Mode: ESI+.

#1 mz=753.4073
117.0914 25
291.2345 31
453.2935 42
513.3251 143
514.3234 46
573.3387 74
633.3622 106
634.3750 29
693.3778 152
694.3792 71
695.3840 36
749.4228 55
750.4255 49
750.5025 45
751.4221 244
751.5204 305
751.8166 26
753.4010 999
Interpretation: Fragments with one fitting formula: 117.0914 C6H13O2+. No confident formula. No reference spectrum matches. RT = 6.7 min

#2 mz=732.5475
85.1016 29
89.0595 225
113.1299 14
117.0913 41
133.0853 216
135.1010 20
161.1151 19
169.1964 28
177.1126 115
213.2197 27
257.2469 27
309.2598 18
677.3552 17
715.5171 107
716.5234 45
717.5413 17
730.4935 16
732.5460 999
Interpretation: Tentatively CCCCCCCCCCCCOCCOCCOCCOCCOCCOCCOCCOCCOCCOCCOCCOCCO or a related isomer (C36H74O13, [M+NH4]+). Class: Organooxygen compounds. RT = 6.6 min.
Chance of each structure for C36H74O13 [M+NH4]+: CCCCCCCCCCCCOCCOCCOCCOCCOCCOCCOCCOCCOCCOCCOCCOCCO: 42%; not listed: 58%
Peak formulas, by exact mass: 85.1016: C6H13+; 89.0595: C4H9O2+; 117.0913: C6H13O2+; 135.1010: C6H15O3+; 213.2197: C14H29O+; 257.2469: C16H33O2+; 715.5171: C36H75O13+ loss of NH3; 732.5460: C36H78NO13+ (precursor)

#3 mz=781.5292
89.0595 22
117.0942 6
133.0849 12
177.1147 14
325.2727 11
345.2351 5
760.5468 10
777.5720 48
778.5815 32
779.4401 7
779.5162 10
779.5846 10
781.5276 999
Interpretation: Best ion formula, uncertain: C38H78NaO14+. This ion alone may not settle the call. RT = 6.6 min

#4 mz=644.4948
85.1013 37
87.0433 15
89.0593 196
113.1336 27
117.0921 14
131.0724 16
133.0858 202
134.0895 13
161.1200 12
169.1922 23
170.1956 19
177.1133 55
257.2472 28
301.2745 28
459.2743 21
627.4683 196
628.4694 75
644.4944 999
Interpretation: Tentatively CCCCCCCCCCCCOCCOCCOCCOCCOCCOCCOCCOCCOCCOCCO or a related isomer (C32H66O11, [M+NH4]+). Class: Organooxygen compounds. RT = 6.6 min.
Chance of each structure for C32H66O11 [M+NH4]+: CCCCCCCCCCCCOCCOCCOCCOCCOCCOCCOCCOCCOCCOCCO: 50%; not listed: 50%
Peak formulas, by exact mass: 85.1013: C6H13+; 87.0433: C4H7O2+; 89.0593: C4H9O2+; 257.2472: C16H33O2+; 301.2745: C18H37O3+; 627.4683: C32H67O11+ loss of NH3; 644.4944: C32H70NO11+ (precursor)

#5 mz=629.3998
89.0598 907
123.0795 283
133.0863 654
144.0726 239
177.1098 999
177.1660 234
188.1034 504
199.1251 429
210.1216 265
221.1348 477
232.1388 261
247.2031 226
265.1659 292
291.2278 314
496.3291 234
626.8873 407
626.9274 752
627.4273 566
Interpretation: Fragments with one fitting formula: 89.0598 C4H9O2+. No confident formula. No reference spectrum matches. RT = 6.7 min

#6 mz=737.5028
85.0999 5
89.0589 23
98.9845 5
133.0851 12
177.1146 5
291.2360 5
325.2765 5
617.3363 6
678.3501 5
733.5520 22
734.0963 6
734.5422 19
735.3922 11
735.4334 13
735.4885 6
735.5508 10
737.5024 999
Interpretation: Best ion formula, uncertain: C36H74NaO13+. This ion alone may not settle the call. RT = 6.6 min

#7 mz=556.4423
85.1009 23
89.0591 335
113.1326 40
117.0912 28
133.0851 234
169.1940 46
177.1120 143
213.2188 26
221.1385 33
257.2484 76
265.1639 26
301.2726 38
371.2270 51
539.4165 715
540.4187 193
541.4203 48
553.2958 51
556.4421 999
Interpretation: Tentatively Octaethylene glycol monododecyl ether, CCCCCCCCCCCCOCCOCCOCCOCCOCCOCCOCCOCCO or a related isomer (C28H58O9, [M+NH4]+). RT = 6.7 min.
Chance of each structure for C28H58O9 [M+NH4]+: Octaethylene glycol monododecyl ether, CCCCCCCCCCCCOCCOCCOCCOCCOCCOCCOCCOCCO: 63%; not listed: 37%
Peak formulas, by exact mass: 89.0591: C4H9O2+; 113.1326: C8H17+; 169.1940: C12H25+; 221.1385: C10H21O5+; 257.2484: C16H33O2+; 301.2726: C18H37O3+; 371.2270: C16H35O9+; 539.4165: C28H59O9+ loss of NH3; 556.4421: C28H62NO9+ (precursor)

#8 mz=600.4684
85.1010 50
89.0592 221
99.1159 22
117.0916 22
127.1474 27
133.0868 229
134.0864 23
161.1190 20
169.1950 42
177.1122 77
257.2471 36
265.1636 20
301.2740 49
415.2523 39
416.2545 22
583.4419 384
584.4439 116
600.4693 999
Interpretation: Tentatively Polidocanol, CCCCCCCCCCCCOCCOCCOCCOCCOCCOCCOCCOCCOCCO or a related isomer (C30H62O10, [M+NH4]+). Class: Organooxygen compounds. RT = 6.6 min.
Chance of each structure for C30H62O10 [M+NH4]+: Polidocanol, CCCCCCCCCCCCOCCOCCOCCOCCOCCOCCOCCOCCOCCO: 56%; not listed: 44%
Peak formulas, by exact mass: 85.1010: C6H13+; 89.0592: C4H9O2+; 99.1159: C7H15+; 117.0916: C6H13O2+; 127.1474: C9H19+; 169.1950: C12H25+; 257.2471: C16H33O2+; 265.1636: C12H25O6+; 301.2740: C18H37O3+; 415.2523: C18H39O10+; 583.4419: C30H63O10+ loss of NH3; 600.4693: C30H66NO10+ (precursor)

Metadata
Organism or sample type: Homo sapiens
Instrument: maXis impact HD
Study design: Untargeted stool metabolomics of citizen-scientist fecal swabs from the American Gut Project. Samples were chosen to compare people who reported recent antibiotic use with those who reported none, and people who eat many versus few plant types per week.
Extract: 90% ethanol-water
Material: stool (fecal swab)
Method: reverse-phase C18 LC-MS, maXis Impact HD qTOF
Project: American Gut Phase 1 - Metabolomics
